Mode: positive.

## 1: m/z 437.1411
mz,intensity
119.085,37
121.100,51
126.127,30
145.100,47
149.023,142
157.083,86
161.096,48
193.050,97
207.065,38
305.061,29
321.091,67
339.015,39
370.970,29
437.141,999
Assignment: Tentative composition C19H26NaO10+. Retention time: 13.2 min.
Fragment ions: 119.085 C9H11+ | 121.100 C9H13+ | 145.100 C11H13+ | 149.023 C8H5O3+ | 157.083 C6H14NaO3+ | 161.096 C11H13O+ | 193.050 C10H9O4+ | 207.065 C11H11O4+ | 437.141 C19H26NaO10+ precursor
Candidates for C19H26O10 [M+Na]+, with the chance of each: COC(=O)CC1(O)C(C=C(C)C)C(C(=O)OC)C(=O)C(C(=O)OC)C1C(=O)OC (16%) | something else (84%)

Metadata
Source given for the study: environmental samples
Acquired on: Q Exactive
Preparation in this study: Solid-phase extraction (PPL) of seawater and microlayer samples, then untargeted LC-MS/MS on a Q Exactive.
This injection: setting: seaspray mesocosm; extract: solid-phase extraction (PPL); material: dissolved organic matter
Data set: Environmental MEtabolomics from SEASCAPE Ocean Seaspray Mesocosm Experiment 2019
